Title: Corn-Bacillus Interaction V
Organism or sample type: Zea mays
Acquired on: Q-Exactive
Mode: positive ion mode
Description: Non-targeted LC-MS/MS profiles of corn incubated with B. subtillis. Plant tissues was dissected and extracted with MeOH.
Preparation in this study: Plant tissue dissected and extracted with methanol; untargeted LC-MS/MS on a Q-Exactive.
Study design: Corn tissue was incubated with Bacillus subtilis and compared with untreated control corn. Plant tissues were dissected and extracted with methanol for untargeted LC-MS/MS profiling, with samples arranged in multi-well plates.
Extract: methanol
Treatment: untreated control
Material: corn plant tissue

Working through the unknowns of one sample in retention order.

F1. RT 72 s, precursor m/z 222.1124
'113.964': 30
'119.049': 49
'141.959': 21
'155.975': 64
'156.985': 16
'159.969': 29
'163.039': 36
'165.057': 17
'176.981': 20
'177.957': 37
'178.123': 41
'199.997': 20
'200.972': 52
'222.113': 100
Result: Ion formula C12H16NO3+; adduct and structure open. Much of the strong signal is not assigned to this ion.

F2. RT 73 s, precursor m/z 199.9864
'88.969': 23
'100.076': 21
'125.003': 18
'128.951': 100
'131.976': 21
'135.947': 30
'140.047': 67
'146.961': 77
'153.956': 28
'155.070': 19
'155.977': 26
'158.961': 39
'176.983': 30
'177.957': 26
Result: Reads as inorganic or metal-containing ion.

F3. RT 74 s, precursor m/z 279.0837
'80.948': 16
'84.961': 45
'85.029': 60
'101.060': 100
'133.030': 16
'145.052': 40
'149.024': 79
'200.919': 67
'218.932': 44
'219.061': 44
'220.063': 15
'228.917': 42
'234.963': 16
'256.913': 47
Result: By mass alone: 101.060 C5H9O2+, 85.029 C4H5O2+.

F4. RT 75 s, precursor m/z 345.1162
'85.029': 38 (C4H5O2+)
'97.029': 4 (C5H5O2+)
'102.092': 4
'109.030': 4
'127.040': 13
'145.049': 27 (C6H9O4+)
'149.026': 4
'161.094': 3
'164.036': 13
'180.089': 3
'183.063': 100 (C7H12NaO4+)
'184.069': 10
'185.042': 15 (C6H10NaO5+)
'345.116': 51 (precursor)
Result: Best ion formula, uncertain: C13H22NaO9+.

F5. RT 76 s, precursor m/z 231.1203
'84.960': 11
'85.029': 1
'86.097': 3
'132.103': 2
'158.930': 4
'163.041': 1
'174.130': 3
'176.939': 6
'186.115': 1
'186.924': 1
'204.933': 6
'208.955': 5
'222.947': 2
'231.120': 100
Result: Unassigned.

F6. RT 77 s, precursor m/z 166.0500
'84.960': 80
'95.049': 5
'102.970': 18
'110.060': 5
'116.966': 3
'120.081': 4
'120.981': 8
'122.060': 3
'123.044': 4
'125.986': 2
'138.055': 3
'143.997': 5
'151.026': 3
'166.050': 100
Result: Probably not a sample metabolite as such: calcium adduct ion, CaC2H12N3O3+.

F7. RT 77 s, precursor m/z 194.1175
'107.049': 5 (C7H7O+ (loss of C4H9NO))
'113.964': 3
'134.024': 8
'135.044': 55 (C8H7O2+ (loss of C3H9N))
'136.048': 6
'138.055': 4 (C7H8NO2+ (loss of C4H8))
'140.071': 3 (C7H10NO2+ (loss of C4H6))
'150.055': 10 (C8H8NO2+ (loss of C3H8))
'166.050': 13
'170.973': 4
'172.953': 3
'177.055': 3
'178.050': 13
'194.118': 100 (precursor)
Result: Likely formula C11H15NO2 ([M+H]+, ion C11H16NO2+).

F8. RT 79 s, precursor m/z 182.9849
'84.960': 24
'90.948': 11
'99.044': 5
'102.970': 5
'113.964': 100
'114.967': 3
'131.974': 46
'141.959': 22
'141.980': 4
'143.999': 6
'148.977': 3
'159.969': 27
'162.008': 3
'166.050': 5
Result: Reads as inorganic or metal-containing ion.

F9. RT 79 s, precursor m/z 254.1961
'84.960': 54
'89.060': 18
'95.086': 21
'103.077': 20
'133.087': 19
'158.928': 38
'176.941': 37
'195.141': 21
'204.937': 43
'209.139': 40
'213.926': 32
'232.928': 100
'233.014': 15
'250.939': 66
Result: Best ion formula, uncertain: C11H28NO5+. This scan alone may not settle the call. Much of the strong signal is not assigned to this ion.

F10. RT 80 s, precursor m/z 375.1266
'90.977': 2
'116.072': 2
'121.028': 24 (C7H5O2+)
'127.039': 14 (C6H7O3+)
'136.078': 3
'194.030': 3
'194.045': 15
'197.046': 5
'213.074': 100 (C8H14NaO5+)
'214.080': 11
'233.132': 10
'331.110': 5
'375.125': 44 (precursor)
Result: Likely formula C14H24O10 ([M+Na]+, ion C14H24NaO10+). This scan alone may not settle the call.

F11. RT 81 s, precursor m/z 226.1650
'84.960': 15
'89.060': 44 (C4H9O2+)
'98.977': 9
'103.075': 100 (C5H11O2+)
'133.086': 27 (C6H13O3+ (loss of C3H11NO2))
'147.102': 13 (C7H15O3+ (loss of C2H9NO2))
'158.996': 11
'162.007': 15
'163.940': 21
'181.951': 12
'182.048': 9
'194.045': 27
'209.139': 50 (C9H21O5+ (loss of NH3))
'210.043': 11
Result: [M+NH4]+ of C9H20O5; best candidate, uncertain: COCCOCCOCCOCCO.
Ranked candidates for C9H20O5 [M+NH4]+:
COCCOCCOCCOCCO: 64%
not listed: 36%

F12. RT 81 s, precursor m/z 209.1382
'84.960': 14
'89.060': 57 (C4H9O2+)
'103.075': 100 (C5H11O2+)
'104.080': 5
'121.066': 4
'133.086': 20 (C6H13O3+ (loss of C3H8O2))
'147.103': 5
'149.060': 14
'151.041': 9
'165.042': 10
'182.045': 10
'186.968': 5
'192.102': 15
'209.138': 14 (precursor)
Result: [M+H]+ of C9H20O5; best candidate, uncertain: COCCOCCOCCOCCO. Class: Organooxygen compounds.
Ranked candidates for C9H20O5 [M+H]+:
COCCOCCOCCOCCO: 67%
not listed: 33%

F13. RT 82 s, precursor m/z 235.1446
'89.107': 9 (C4H13N2+)
'119.049': 4
'147.044': 100 (C9H7O2+ coumaroyl acylium)
'148.048': 12
'177.057': 6
'179.109': 2
'213.923': 3
'218.118': 19 (C13H16NO2+ (loss of NH3))
'219.122': 4
'235.148': 16
Result: Likely Coumaroyl putrescin, NCCCCNC(=O)C=Cc1ccc(O)cc1 (C13H18N2O2, [M+H]+).
Ranked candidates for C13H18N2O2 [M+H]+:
Coumaroyl putrescin, NCCCCNC(=O)C=Cc1ccc(O)cc1: 77%
not listed: 23%

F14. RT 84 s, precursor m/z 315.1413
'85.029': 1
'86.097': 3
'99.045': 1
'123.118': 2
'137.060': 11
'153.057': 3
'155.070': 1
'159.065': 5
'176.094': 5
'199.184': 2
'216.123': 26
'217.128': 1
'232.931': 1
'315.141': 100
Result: By mass alone: 86.097 C5H12N+.

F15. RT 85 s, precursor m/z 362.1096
'85.029': 35 (C4H5O2+)
'91.040': 3
'97.028': 9 (C5H5O2+)
'127.039': 10 (C6H7O3+)
'140.047': 12 (C7H8O3+•)
'145.050': 18 (C6H9O4+)
'149.025': 3
'155.072': 13 (C11H9N+•)
'165.021': 11
'165.057': 4
'183.029': 100 (C8H7O5+)
'184.032': 12
'199.060': 12 (C9H11O5+)
'335.107': 4
Result: Likely formula C14H16O10 ([M+NH4]+, ion C14H20NO10+).
Ranked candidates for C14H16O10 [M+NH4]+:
O=C(O)c1cc(OC2OC(CO)C(O)C(O)C2O)cc(C(=O)O)c1: 30%
not listed: 70%

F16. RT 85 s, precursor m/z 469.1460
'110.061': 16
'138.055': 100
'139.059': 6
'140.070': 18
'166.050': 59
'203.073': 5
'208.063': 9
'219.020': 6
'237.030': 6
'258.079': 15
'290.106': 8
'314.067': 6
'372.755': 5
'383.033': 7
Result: Reads as metal adduct ion.

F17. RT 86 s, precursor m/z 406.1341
'85.029': 100 (C4H5O2+)
'87.008': 20 (C3H3O3+)
'97.028': 45 (C5H5O2+)
'99.044': 20 (C5H7O2+)
'105.018': 41 (C3H5O4+)
'109.029': 62 (C6H5O2+)
'127.039': 87 (C6H7O3+)
'141.055': 52 (C7H9O3+)
'145.050': 38 (C6H9O4+)
'159.031': 28 (C9H5NO2+•)
'165.055': 26 (C9H9O3+)
'207.068': 20 (C14H9NO+•)
'210.040': 57 (C9H8NO5+)
'249.080': 19
Result: Ion formula C16H24NO11+; adduct and structure open. Class: Organooxygen compounds. This scan alone may not settle the call.

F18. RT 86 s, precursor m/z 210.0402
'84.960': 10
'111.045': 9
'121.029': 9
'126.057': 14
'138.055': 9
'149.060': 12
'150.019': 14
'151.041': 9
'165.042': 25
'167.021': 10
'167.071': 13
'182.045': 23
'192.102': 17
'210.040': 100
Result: Ion formula C9H8NO5+; adduct and structure open. This scan alone may not settle the call.

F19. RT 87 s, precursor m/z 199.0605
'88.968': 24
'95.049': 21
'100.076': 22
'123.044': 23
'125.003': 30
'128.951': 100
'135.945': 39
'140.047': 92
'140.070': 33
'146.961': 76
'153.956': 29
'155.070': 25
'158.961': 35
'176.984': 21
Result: Ion formula C9H11O5+; adduct and structure open. Much of the strong signal is not assigned to this ion.

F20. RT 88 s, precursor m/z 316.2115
'85.029': 6 (C4H5O2+)
'86.097': 7 (C5H12N+)
'109.103': 5
'115.040': 5
'123.118': 7
'137.060': 91 (C8H9O2+)
'138.063': 9
'139.041': 12
'159.065': 23 (C7H11O4+)
'176.092': 19 (C7H14NO4+)
'188.129': 8 (C9H18NO3+)
'216.123': 86 (C10H18NO4+)
'217.130': 11
'316.211': 100 (precursor)
Result: Best ion formula, uncertain: C16H30NO5+. This scan alone may not settle the call.

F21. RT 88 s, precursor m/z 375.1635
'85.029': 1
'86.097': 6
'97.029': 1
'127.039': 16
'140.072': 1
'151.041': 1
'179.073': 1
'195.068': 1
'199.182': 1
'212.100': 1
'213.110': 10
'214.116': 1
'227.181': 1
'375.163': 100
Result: Losses from the precursor: C6H10O5 to 213.110. By mass alone: 127.039 C6H7O3+, 86.097 C5H12N+, 85.029 C4H5O2+.

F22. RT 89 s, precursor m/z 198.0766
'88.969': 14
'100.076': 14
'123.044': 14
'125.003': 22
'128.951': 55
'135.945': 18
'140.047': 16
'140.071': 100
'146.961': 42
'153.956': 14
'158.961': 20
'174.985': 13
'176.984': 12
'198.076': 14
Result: Best ion formula, uncertain: C9H12NO4+. This scan alone may not settle the call. Much of the strong signal is not assigned to this ion.

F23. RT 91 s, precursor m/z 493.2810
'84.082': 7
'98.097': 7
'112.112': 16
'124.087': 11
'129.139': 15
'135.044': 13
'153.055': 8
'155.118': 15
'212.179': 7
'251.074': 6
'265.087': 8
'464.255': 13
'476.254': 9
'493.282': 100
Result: Losses from the precursor: NH3 to 476.254. Candidate ion formulas, none certain: C28H37N4O4+ (67% of fragment height). Under C28H37N4O4+: fragment formulas: 476.254 C28H34N3O4+, 464.255 C27H34N3O4+, 265.087 C17H13O3+, 155.118 C8H15N2O+, 153.055 C8H9O3+, 135.044 C8H7O2+, 129.139 C7H17N2+, 124.087 C6H10N3+, 112.112 C7H14N+, 98.097 C6H12N+, 84.082 C5H10N+.

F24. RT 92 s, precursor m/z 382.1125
'99.081': 11 (C6H11O+)
'138.057': 6
'140.070': 29 (C7H10NO2+)
'151.077': 10
'167.109': 13
'176.073': 13
'185.120': 13 (C13H15N+•)
'187.098': 10
'193.016': 6
'220.062': 26
'221.045': 6 (C11H9O5+)
'221.078': 22 (C10H14NaO4+)
'222.079': 6
'382.111': 100 (precursor)
Result: Likely formula C15H21NO9 ([M+Na]+, ion C15H21NNaO9+). This ion alone may not settle the call.

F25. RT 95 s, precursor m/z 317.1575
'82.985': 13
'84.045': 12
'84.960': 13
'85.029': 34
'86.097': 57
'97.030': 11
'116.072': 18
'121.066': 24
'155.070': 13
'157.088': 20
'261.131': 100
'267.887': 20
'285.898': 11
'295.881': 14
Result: By mass alone: 86.097 C5H12N+, 85.029 C4H5O2+, 84.045 C4H6NO+.

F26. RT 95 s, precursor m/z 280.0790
'75.044': 5 (C3H7O2+)
'83.011': 13 (C2H4NaO2+)
'160.037': 7 (C7H7NNaO2+)
'161.045': 5 (C6H9O5+)
'162.053': 4 (C7H9NNaO2+)
'173.009': 6 (C6H5O6+)
'188.032': 30 (C8H7NNaO3+ (loss of C3H8O3))
'189.037': 3
'192.063': 9 (C8H11NNaO3+ (loss of C3H4O3))
'216.027': 4
'218.042': 15 (C9H9NNaO4+ (loss of C2H6O2))
'248.053': 31 (C10H11NNaO5+ (loss of CH4O))
'249.058': 6
'280.079': 100 (precursor)
Result: Best ion formula, uncertain: C11H15NNaO6+. This scan alone may not settle the call.

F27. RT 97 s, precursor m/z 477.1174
'166.052': 3
'170.027': 4
'182.027': 5 (C8H8NO2S+)
'196.044': 5 (C9H10NO2S+)
'198.022': 8 (C8H8NO3S+)
'210.022': 100 (C9H8NO3S+)
'211.025': 11
'212.021': 4
'226.017': 16 (C9H8NO4S+)
'249.054': 5
'251.048': 5 (C11H11N2O3S+)
'297.053': 52 (C12H13N2O5S+)
'298.057': 9
'315.064': 15 (C12H15N2O6S+)
Result: Likely formula C18H24N2O11S ([M+H]+, ion C18H25N2O11S+).

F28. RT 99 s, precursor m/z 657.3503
'84.081': 5 (C5H10N+)
'98.096': 6 (C6H12N+)
'112.112': 17 (C7H14N+)
'119.049': 4 (C8H7O+)
'129.139': 19 (C7H17N2+)
'147.044': 100 (C9H7O2+)
'148.047': 10
'155.118': 8 (C8H15N2O+)
'203.118': 11 (C12H15N2O+)
'204.102': 29 (C12H14NO2+)
'275.175': 12 (C16H23N2O2+)
'522.281': 6 (C26H40N3O8+)
'537.292': 9 (C26H41N4O8+)
'657.350': 84 (precursor)
Result: Best ion formula, uncertain: C34H49N4O9+.
Ranked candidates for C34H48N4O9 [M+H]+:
O=C1CC(c2ccc(O)cc2)NCCCNCCCCN(C(=O)C=Cc2ccc(OC3OC(CO)C(O)C(O)C3O)cc2)CCCN1 (in silico): 11%
O=C1CC(c2ccc(OC3OC(CO)C(O)C(O)C3O)cc2)NCCCNCCCCN(C(=O)C=Cc2ccc(O)cc2)CCCN1 (in silico): 3%
not listed: 86%

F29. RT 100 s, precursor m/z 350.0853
'84.082': 2 (C5H10N+)
'112.112': 5 (C7H14N+)
'129.139': 7
'147.044': 2 (C9H7O2+)
'153.055': 2 (C8H9O3+)
'153.091': 5 (C9H13O2+)
'155.120': 1
'171.104': 2 (C12H13N+•)
'185.042': 8 (C6H10NaO5+)
'188.032': 13 (C8H7NNaO3+)
'189.038': 1
'204.102': 4 (C12H14NO2+)
'275.175': 3
'350.085': 100 (precursor)
Result: Best ion formula, uncertain: C14H17NNaO8+.
